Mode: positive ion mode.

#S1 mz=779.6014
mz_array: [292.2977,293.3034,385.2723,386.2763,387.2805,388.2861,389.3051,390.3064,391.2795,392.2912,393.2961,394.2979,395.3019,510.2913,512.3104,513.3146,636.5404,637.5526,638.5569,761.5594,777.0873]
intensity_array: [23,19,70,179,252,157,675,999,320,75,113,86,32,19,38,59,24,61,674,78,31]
assignment: [null,null,null,null,null,"C24H38NO3+",null,null,null,null,null,null,null,null,null,null,null,null,null,null,null]
Ion formula probably C43H85N2NaO6P+. This ion alone may not settle the call. Confidence 0.81. Retention 7.2 min.

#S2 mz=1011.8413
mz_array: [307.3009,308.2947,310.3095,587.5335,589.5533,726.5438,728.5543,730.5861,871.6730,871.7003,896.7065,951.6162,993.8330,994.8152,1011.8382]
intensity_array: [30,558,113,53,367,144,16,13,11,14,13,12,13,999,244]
assignment: [null,"C20H38NO+","C20H40NO+",null,null,"C41H77NO7P+",null,null,null,null,null,null,null,"C59H113NO8P+ (loss of NH3)","C59H116N2O8P+ (precursor)"]
Ion C59H116N2O8P+, likely [M+NH4]+ of C59H112NO8P; structure open. Confidence 0.75. Retention 8.9 min.
Chance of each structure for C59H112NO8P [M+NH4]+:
  CCCCCC=CCC=CCCCCCCCC(=O)OC(COCCCCCCCCCCCCCCCCCC)COP(=O)(O)OCCNC(=O)CCCCCCCC=CCCCCCCCC 0.27
  none of these 0.73

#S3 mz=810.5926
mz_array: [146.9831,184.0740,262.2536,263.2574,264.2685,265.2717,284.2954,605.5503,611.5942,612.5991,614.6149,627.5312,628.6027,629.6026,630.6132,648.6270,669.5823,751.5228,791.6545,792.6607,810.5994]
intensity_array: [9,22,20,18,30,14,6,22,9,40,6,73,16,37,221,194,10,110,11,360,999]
assignment: [null,null,"C18H32N+",null,null,null,null,null,null,null,null,null,null,"C39H82O3P+",null,null,null,"C41H77NaO8P+ (loss of C3H9N)",null,null,"C44H86NNaO8P+ (precursor)"]
Ion formula probably C44H86NNaO8P+. This ion alone may not settle the call. Confidence 0.79. Retention 7.5 min.

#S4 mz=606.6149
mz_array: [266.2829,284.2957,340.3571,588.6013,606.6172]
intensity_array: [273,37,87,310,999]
assignment: ["C18H36N+","C18H38NO+","C22H46NO+",null,"C40H80NO2+ (precursor)"]
The ion is C40H80NO2+. Likely class: Sphingolipids. Confidence 1.00. Retention 8.6 min.
Chance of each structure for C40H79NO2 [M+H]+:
  N-[(E,2S,3R)-3-hydroxyoctadec-4-en-2-yl]docosanamide, CCCCCCCCCCCCCC=CC(O)C(C)NC(=O)CCCCCCCCCCCCCCCCCCCCC 0.43
  CCCCCCCCCCCCCC=CC(O)CCNC(=O)CCCCCCCCCCCCCCCCCCCCC (in silico) 0.03
  CCCCCCCCCCCCCC=CCC(CO)NC(=O)CCCCCCCCCCCCCCCCCCCCC (in silico) 0.03
  none of these 0.51

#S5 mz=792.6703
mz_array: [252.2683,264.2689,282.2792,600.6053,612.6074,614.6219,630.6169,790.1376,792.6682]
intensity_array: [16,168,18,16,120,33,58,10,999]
assignment: ["C17H34N+","C18H34N+","C18H36NO+","C41H78NO+","C42H78NO+","C42H80NO+","C42H80NO2+",null,"C48H90NO7+ (precursor)"]
A weak lead: HexCer 42:2;O2, C48H91NO8, [M+H-H2O]+. Confidence 0.60. Retention 7.8 min.

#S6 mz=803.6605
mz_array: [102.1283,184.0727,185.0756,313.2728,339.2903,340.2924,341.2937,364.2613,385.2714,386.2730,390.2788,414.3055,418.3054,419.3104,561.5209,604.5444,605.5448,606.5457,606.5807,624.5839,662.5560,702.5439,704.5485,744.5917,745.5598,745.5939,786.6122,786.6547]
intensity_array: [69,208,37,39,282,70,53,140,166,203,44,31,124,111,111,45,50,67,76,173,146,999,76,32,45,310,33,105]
assignment: ["C6H16N+","C5H15NO4P+",null,null,null,null,null,null,null,null,null,null,null,null,null,"C35H75NO4P+",null,"C38H72NO4+","C39H76NO3+",null,null,"C39H77NO7P+",null,null,null,null,null,null]
A weak lead: PE O-40:2, C45H88NO7P, [M+NH4]+. Confidence 0.59. Retention 7.2 min.

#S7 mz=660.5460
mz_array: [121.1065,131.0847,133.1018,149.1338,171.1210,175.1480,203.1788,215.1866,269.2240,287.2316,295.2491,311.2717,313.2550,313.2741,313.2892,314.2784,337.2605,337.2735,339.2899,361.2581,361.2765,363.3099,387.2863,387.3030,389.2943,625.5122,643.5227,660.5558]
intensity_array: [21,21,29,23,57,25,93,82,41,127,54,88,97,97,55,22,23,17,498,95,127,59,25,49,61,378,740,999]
The ion is C41H72NO5+. Likely class: Glycerolipids. The selected precursor is its M+2 isotope peak. Confidence 0.93. Retention 7.5 min.

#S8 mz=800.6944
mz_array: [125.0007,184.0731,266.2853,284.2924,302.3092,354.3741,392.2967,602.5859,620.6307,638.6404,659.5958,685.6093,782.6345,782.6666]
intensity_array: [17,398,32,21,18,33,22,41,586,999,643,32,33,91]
Neutral losses: C6H10O5 to 638.6404, C6H12O6 to 620.6307. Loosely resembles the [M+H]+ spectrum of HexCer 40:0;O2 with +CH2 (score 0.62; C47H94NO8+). Retention 8.3 min.

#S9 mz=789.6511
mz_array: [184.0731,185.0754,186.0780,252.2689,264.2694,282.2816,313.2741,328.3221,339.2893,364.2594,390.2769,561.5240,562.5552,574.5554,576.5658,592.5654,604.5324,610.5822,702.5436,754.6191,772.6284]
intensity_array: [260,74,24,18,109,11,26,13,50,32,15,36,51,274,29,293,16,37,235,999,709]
assignment: ["C9H12O4+•",null,null,null,"C18H34N+",null,null,null,"C21H39O3+",null,null,null,"C37H72NO2+",null,null,"C38H74NO3+",null,null,null,"C44H84NO8+ (loss of H2O + NH3)","C44H86NO9+ (loss of NH3)"]
Ion formula probably C44H89N2O9+. Confidence 0.69. Retention 7.1 min.

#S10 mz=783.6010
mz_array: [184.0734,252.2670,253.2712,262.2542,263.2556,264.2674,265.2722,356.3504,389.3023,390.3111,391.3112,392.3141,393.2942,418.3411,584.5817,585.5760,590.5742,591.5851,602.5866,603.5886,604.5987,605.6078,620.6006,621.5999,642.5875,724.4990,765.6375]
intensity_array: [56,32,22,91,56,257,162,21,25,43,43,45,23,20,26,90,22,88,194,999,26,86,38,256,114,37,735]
assignment: ["C5H15NO4P+",null,null,"C18H32N+",null,"C18H34N+",null,null,null,"C21H45NO3P+",null,null,null,null,null,null,null,null,"C40H76NO2+",null,null,null,null,null,null,null,null]
Ion formula probably C44H84N2O7P+. This ion alone may not settle the call. Confidence 0.88. Retention 7.6 min.

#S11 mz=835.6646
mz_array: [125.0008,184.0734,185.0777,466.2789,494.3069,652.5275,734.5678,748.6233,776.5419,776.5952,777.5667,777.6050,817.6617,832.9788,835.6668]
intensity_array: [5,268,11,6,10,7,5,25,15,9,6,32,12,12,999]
assignment: [null,"C5H15NO4P+",null,null,null,null,null,null,null,null,null,"C46H84NO6P+•","C49H90N2O5P+ (loss of H2O)",null,"C49H92N2O6P+ (precursor)"]
Ion formula probably C49H92N2O6P+. Confidence 0.70. Retention 7.1 min.

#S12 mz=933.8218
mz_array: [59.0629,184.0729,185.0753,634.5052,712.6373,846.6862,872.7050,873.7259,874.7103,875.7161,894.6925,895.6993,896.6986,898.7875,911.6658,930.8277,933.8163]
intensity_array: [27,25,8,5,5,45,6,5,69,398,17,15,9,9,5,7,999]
The ion is C57H109N2O7+. This ion alone may not settle the call. Retention 9.4 min.

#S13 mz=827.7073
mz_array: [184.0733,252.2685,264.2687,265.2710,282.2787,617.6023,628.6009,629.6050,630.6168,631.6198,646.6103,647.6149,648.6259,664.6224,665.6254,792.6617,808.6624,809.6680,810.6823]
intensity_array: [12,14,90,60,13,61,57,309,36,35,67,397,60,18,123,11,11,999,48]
Ion formula probably C48H95N2O8+. This ion alone may not settle the call. Retention 7.6 min.

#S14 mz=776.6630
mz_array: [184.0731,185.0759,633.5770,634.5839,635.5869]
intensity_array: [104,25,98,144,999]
Ion C43H91N3O6P+, likely [M+NH4]+ of C43H87N2O6P; structure open. Confidence 0.82. Retention 7.9 min.

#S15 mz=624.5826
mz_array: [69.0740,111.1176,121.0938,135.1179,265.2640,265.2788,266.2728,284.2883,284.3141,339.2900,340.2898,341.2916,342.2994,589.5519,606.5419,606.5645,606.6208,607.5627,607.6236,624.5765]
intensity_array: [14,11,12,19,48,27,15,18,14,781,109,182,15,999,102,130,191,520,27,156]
Ion formula probably C39H76NO4+. The selected precursor is its M+2 isotope peak. Retention 8.5 min.

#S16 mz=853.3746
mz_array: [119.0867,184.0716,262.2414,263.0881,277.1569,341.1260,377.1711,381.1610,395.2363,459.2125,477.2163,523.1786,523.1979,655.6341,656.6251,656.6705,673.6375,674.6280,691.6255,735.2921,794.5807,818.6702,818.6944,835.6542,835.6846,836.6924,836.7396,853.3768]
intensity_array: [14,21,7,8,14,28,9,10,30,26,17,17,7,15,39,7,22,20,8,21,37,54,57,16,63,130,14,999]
Ion formula probably C53H59O6P2+. Retention 7.9 min.

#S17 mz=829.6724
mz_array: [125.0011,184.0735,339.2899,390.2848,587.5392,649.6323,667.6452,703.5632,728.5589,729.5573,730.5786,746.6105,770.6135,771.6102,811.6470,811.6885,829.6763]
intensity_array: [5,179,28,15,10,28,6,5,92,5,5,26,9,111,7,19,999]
assignment: [null,"C5H15NO4P+","C21H39O3+",null,null,"C46H81O+",null,null,"C41H79NO7P+",null,null,"C42H85NO7P+ (loss of C5H9N)",null,null,null,null,"C47H94N2O7P+ (precursor)"]
Ion C47H94N2O7P+, likely [M+H]+ of C47H93N2O7P; structure open. Confidence 0.71. Retention 7.1 min.

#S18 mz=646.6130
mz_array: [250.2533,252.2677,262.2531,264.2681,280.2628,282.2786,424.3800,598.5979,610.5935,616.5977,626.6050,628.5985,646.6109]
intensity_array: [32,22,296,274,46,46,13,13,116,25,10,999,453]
The ion is C42H80NO3+. Retention 7.5 min.

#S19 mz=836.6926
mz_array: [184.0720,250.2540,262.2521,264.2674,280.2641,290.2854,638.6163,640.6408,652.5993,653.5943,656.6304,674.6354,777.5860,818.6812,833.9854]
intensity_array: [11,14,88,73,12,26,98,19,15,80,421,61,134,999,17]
The ion is C50H94NO8+. Retention 8.0 min.

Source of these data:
Source: Mus musculus
Material: sciatic nerve
Genotype: db/m
Health: control
Enos background: +/+
Title: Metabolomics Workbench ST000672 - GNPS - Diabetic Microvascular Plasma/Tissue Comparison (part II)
